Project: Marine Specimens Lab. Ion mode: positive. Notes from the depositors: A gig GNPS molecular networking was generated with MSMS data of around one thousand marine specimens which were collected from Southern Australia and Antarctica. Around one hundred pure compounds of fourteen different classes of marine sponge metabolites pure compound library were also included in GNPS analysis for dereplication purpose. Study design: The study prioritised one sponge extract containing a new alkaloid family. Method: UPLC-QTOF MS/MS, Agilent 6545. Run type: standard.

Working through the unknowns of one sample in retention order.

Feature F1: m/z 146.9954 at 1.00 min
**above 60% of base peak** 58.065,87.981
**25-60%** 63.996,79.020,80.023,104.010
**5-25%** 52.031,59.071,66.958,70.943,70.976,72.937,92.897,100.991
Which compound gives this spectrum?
Likely inorganic or metal-containing ion. A better scan would help confirm this. (p = 0.77)

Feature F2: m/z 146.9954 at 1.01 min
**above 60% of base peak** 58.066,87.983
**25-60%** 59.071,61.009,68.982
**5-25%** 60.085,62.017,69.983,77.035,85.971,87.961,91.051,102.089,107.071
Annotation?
Likely inorganic or metal-containing ion. A better scan would help confirm this. (p = 0.77)

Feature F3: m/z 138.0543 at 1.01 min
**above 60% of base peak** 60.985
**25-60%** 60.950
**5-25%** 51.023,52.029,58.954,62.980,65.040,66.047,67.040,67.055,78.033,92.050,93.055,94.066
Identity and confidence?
Ion formula C7H8NO2+; adduct and structure open. A better scan would help confirm this. Some main peaks are unassigned, so the spectrum may be mixed.

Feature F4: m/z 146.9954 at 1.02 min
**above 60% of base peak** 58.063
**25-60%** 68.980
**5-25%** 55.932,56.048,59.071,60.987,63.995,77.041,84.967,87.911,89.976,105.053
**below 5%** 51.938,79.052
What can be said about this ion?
Likely inorganic or metal-containing ion. A better scan would help confirm this. (p = 0.76)

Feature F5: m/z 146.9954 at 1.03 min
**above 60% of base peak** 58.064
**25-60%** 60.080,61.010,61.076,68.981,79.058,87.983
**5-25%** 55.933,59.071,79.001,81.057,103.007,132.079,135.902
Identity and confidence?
Likely inorganic or metal-containing ion. A better scan would help confirm this. (p = 0.78)

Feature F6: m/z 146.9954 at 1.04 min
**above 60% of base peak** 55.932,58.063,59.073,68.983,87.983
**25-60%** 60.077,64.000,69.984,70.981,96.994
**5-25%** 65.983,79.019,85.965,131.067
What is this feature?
Likely inorganic or metal-containing ion. A better scan would help confirm this. (p = 0.78)

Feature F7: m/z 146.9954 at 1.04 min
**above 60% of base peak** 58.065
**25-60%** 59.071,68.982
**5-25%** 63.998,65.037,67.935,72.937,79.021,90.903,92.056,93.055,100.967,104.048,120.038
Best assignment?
Likely inorganic or metal-containing ion. A better scan would help confirm this. (p = 0.78)

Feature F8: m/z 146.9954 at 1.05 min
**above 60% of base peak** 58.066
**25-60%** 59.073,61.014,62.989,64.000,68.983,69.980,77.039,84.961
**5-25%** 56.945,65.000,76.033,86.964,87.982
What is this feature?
Likely inorganic or metal-containing ion. A better scan would help confirm this. (p = 0.78)

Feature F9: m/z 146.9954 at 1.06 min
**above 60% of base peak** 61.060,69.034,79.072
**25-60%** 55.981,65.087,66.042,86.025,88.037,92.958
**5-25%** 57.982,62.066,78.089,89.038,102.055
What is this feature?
Best ion formula, uncertain: C4H4ClN2O2+. A better scan would help confirm this. Some main peaks are unassigned, so the spectrum may be mixed.

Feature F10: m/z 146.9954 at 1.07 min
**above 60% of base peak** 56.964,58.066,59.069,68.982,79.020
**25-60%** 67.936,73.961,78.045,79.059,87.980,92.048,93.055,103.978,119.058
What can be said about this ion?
Likely inorganic or metal-containing ion. A better scan would help confirm this. (p = 0.78)

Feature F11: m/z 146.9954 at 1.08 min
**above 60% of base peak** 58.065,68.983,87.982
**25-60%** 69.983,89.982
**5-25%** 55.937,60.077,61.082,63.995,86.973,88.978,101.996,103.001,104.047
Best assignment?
Likely inorganic or metal-containing ion. A better scan would help confirm this. (p = 0.78)

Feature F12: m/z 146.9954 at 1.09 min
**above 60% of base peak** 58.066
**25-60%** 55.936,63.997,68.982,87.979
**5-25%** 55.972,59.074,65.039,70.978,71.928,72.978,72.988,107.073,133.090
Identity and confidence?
Likely inorganic or metal-containing ion. A better scan would help confirm this. (p = 0.78)

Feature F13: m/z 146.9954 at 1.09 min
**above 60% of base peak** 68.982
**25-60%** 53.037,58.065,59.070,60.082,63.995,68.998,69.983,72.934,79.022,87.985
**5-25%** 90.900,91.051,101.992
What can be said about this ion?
Likely inorganic or metal-containing ion. A better scan would help confirm this. (p = 0.78)

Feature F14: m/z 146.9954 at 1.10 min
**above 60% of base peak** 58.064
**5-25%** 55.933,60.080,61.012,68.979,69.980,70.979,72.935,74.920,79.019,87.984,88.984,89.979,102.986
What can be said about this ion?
Likely inorganic or metal-containing ion. A better scan would help confirm this. (p = 0.78)

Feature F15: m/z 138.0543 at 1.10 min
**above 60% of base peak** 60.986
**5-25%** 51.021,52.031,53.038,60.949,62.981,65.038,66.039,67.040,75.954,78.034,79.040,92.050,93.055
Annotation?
Ion formula C7H8NO2+; adduct and structure open. A better scan would help confirm this. Some main peaks are unassigned, so the spectrum may be mixed.
